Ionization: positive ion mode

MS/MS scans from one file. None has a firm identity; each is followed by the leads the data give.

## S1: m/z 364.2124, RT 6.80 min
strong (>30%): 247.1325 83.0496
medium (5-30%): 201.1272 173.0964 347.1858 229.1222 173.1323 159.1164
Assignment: Likely Brevilin a, CC=C(C)C(=O)OC1C2C(CC(C)C3C=CC(=O)C31C)OC(=O)C2C or a close isomer (C20H26O5, [M+NH4]+). Class: Prenol lipids. (p = 0.76).
Structure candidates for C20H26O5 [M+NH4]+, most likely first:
Brevilin a, CC=C(C)C(=O)OC1C2C(CC(C)C3C=CC(=O)C31C)OC(=O)C2C (0.50)
C=C(C)C(=O)COC1C2C(CC(C)C3C=CC(=O)C31C)OC(=O)C2C (0.04)
Senecioylplenolin, CC(C)=CC(=O)OC1C2C(CC(C)C3C=CC(=O)C31C)OC(=O)C2C (0.03)
other (0.43)
Assigned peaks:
83.0496 C5H7O+
159.1164 C12H15+
173.0964 C12H13O+
173.1323 C13H17+
201.1272 C14H17O+
229.1222 C15H17O2+
247.1325 C15H19O3+
347.1858 C20H27O5+ (loss of NH3)

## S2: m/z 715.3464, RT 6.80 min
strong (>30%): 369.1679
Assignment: Tentatively Brevilin a, CC=C(C)C(=O)OC1C2C(CC(C)C3C=CC(=O)C31C)OC(=O)C2C or a related isomer (C20H26O5, [2M+Na]+). Another ion of the same compound would help confirm this. (p = 0.59).
Assigned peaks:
369.1679 C20H26NaO5+

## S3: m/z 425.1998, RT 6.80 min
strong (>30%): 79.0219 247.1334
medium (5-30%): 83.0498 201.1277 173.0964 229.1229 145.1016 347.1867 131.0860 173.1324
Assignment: Low-mass fragments fit 173.1324 C13H17+, 145.1016 C11H13+, 131.0860 C10H11+. Formula: undetermined. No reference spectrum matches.

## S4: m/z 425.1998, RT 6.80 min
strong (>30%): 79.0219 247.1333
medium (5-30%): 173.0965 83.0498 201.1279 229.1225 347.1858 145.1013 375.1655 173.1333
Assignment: Low-mass fragments fit 145.1013 C11H13+. Formula: undetermined. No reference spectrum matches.

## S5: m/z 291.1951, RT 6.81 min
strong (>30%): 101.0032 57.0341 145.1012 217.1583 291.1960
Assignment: Ion formula probably C18H27O3+. (p = 0.77).
Assigned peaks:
57.0341 C3H5O+
145.1012 C11H13+
217.1583 C15H21O+ (loss of C3H6O2)
291.1960 C18H27O3+ (precursor)

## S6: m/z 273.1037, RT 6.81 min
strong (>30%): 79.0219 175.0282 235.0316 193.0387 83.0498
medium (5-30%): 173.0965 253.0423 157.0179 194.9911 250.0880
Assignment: Formula: undetermined. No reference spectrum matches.

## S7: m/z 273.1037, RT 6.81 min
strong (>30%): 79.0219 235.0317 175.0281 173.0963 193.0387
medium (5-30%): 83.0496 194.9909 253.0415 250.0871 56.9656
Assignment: Low-mass fragments fit 83.0496 C5H7O+. Formula: undetermined. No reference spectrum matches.

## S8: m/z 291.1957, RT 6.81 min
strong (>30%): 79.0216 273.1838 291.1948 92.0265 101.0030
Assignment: Likely formula C18H26O3 ([M+H]+, ion C18H27O3+).

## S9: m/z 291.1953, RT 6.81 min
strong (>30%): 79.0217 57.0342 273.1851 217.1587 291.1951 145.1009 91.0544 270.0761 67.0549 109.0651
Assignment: The ion is C18H27O3+. (p = 1.00).
Assigned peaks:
57.0342 C3H5O+
67.0549 C5H7+
91.0544 C7H7+
109.0651 C7H9O+
145.1009 C11H13+
217.1587 C15H21O+ (loss of C3H6O2)
273.1851 C18H25O2+ (loss of H2O)
291.1951 C18H27O3+ (precursor)

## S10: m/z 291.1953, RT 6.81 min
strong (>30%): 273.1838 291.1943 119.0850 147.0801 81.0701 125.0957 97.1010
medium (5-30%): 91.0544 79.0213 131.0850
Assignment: The ion is C18H27O3+. (p = 1.00).
Assigned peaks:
81.0701 C6H9+
91.0544 C7H7+
97.1010 C7H13+
119.0850 C9H11+
125.0957 C8H13O+
131.0850 C10H11+
147.0801 C10H11O+
291.1943 C18H27O3+ (precursor)

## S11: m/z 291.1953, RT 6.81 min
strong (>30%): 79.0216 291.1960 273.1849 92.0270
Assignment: Ion formula probably C18H27O3+.

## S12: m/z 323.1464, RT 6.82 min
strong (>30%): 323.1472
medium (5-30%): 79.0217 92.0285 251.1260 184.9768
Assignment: Ion formula probably C15H24NaO6+. A better scan would help confirm this.

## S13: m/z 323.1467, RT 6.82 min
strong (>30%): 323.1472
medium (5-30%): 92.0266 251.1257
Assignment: Ion formula probably C15H24NaO6+. (p = 0.67).
Structure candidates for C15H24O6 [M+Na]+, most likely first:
2-[2-(2-prop-2-enoyloxypropoxy)propoxy]propyl prop-2-enoate, C=CC(=O)OCC(C)OCC(C)OCC(C)OC(=O)C=C (0.18)
C=CC(=O)OC(C)COCC(C)OCC(C)OC(=O)C=C (0.11)
3-[3-(3-prop-2-enoyloxypropoxy)propoxy]propyl prop-2-enoate, C=CC(=O)OCCCOCCCOCCCOC(=O)C=C (0.04)
other (0.67)
Assigned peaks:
92.0266 C6H4O+•
251.1257 C12H20NaO4+ (loss of C3H4O2)
323.1472 C15H24NaO6+ (precursor)

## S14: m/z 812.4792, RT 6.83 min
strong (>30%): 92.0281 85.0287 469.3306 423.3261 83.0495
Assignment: The ion is C42H70NO14+. (p = 1.00).
Assigned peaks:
83.0495 C5H7O+
85.0287 C4H5O2+
423.3261 C29H43O2+
469.3306 C30H45O4+

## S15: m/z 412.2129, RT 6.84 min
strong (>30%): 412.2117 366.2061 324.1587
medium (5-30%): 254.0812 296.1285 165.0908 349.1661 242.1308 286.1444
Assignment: Ranked ion formulas (unconfirmed): C24H30NO5+ (score 0.58, explains 100%). If right, neutral C24H29NO5, [M+H]+. Assuming C24H30NO5+: fragment formulas: 366.2061 C23H28NO3+, 324.1587 C20H22NO3+, 296.1285 C18H18NO3+, 286.1444 C17H20NO3+, 254.0812 C15H12NO3+, 165.0908 C10H13O2+. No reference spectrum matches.

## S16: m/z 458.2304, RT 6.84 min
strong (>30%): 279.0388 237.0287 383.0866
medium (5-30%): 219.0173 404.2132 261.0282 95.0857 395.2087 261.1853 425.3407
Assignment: Ion formula probably C29H32NO4+. Possibly formed in the source. Much of the strong signal is not assigned to this ion.

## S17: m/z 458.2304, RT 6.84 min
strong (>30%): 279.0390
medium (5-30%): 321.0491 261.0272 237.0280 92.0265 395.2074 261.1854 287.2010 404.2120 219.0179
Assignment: Ion formula probably C29H32NO4+. Possibly formed in the source. Much of the strong signal is not assigned to this ion.

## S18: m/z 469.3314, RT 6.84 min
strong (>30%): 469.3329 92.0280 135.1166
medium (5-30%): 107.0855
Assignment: Ion formula probably C30H45O4+. Possibly formed in the source. (p = 0.80).
Assigned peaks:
107.0855 C8H11+
135.1166 C10H15+
469.3329 C30H45O4+ (precursor)

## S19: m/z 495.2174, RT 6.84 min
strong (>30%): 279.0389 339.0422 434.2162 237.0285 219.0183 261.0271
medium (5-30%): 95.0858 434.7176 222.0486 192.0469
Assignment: The ion is C32H31O5+. Possibly formed in the source. Much of the strong signal is not assigned to this ion.

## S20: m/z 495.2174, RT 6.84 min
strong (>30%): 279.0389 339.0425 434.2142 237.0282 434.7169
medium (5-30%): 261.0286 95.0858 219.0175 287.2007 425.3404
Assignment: The ion is C32H31O5+. Possibly formed in the source. Much of the strong signal is not assigned to this ion.

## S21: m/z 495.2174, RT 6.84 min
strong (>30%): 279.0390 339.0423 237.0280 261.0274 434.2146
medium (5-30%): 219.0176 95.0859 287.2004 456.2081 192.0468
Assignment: The ion is C32H31O5+. Possibly formed in the source. Much of the strong signal is not assigned to this ion.

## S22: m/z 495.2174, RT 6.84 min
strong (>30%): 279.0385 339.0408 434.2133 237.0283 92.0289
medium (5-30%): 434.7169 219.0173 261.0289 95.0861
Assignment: The ion is C32H31O5+. Possibly formed in the source. Much of the strong signal is not assigned to this ion.

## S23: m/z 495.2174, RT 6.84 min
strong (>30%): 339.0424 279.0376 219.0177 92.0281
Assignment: The ion is C32H31O5+. Possibly formed in the source. Much of the strong signal is not assigned to this ion.

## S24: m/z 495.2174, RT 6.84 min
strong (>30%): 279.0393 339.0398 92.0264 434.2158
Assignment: The ion is C32H31O5+. Possibly formed in the source. Much of the strong signal is not assigned to this ion.

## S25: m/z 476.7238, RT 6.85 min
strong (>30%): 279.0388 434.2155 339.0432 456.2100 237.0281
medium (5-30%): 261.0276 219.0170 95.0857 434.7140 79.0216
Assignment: Precursor loses C2H2O to 434.7140. Low-mass fragments fit 95.0857 C7H11+. Formula: undetermined. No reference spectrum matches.

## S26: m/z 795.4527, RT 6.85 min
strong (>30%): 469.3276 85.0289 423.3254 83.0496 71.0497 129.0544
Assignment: The ion is C42H67O14+. Class: Prenol lipids. (p = 1.00).
Assigned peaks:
71.0497 C4H7O+
83.0496 C5H7O+
85.0289 C4H5O2+
129.0544 C6H9O3+
423.3254 C29H43O2+

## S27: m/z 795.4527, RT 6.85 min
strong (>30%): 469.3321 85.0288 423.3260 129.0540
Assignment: Likely formula C42H66O14 ([M+H]+, ion C42H67O14+). (p = 0.89).
Structure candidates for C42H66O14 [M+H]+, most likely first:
CC1CCC2(C(=O)O)CCC3(C(=O)O)C(=CCC4C5(C)CCC(OC6OC(C)C(O)C(OC7OC(CO)C(O)C(O)C7O)C6O)C(C)(C)C5CCC43C)C2C1C (0.30)
CC1CCC2(C(=O)OC3OC(CO)C(O)C(O)C3O)CCC3(C(=O)O)C(=CCC4C5(C)CCC(OC6OC(C)C(O)C(O)C6O)C(C)(C)C5CCC43C)C2C1C (0.15)
CC1CCC2(C(=O)O)CCC3(C(=O)O)C(=CCC4C5(C)CCC(OC6OC(C)C(OC7OC(CO)C(O)C(O)C7O)C(O)C6O)C(C)(C)C5CCC43C)C2C1C (0.12)
CC1CCC2(C(=O)OC3OC(C)C(O)C(O)C3O)CCC3(C(=O)O)C(=CCC4C5(C)CCC(OC6OC(CO)C(O)C(O)C6O)C(C)(C)C5CCC43C)C2C1C (0.06)
other (0.37)
Assigned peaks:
85.0288 C4H5O2+
129.0540 C6H9O3+
423.3260 C29H43O2+
469.3321 C30H45O4+

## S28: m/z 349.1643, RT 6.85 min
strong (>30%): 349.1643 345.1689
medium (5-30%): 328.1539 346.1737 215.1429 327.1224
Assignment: Ion formula probably C19H25O6+. A better scan would help confirm this.

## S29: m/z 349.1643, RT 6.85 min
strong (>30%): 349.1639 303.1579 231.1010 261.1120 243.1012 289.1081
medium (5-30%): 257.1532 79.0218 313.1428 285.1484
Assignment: Likely formula C19H24O6 ([M+H]+, ion C19H25O6+). (p = 0.71).
Assigned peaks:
231.1010 C14H15O3+
243.1012 C15H15O3+
257.1532 C17H21O2+ (loss of C2H4O4)
261.1120 C15H17O4+ (loss of C4H8O2)
285.1484 C18H21O3+ (loss of CH2O2 + H2O)
289.1081 C16H17O5+ (loss of C3H8O)
313.1428 C19H21O4+ (loss of 2 H2O)
349.1639 C19H25O6+ (precursor)

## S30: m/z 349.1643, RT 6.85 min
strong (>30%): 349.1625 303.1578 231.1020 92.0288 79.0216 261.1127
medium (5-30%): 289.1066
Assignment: Ion formula probably C19H25O6+.

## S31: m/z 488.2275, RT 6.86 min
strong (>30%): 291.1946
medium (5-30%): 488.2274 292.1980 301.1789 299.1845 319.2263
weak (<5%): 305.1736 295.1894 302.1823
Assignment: Ion formula probably C26H34NO8+. A better scan would help confirm this. (p = 0.88).
Assigned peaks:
291.1946 C18H27O3+
299.1845 C16H27O5+
301.1789 C19H25O3+
319.2263 C20H31O3+
488.2274 C26H34NO8+ (precursor)

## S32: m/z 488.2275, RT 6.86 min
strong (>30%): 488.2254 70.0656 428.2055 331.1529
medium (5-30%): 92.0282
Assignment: Ion formula probably C26H34NO8+. A better scan would help confirm this. (p = 0.89).
Assigned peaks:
70.0656 C4H8N+
428.2055 C24H30NO6+ (loss of C2H4O2)
488.2254 C26H34NO8+ (precursor)

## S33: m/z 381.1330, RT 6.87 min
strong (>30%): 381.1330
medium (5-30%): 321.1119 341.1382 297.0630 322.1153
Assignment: Ion formula probably C22H21O6+. (p = 0.72).
Assigned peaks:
321.1119 C20H17O4+ (loss of C2H4O2)
381.1330 C22H21O6+ (precursor)

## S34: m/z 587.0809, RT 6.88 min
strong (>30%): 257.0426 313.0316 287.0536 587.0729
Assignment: Ion formula probably C30H19O13+. A better scan would help confirm this.
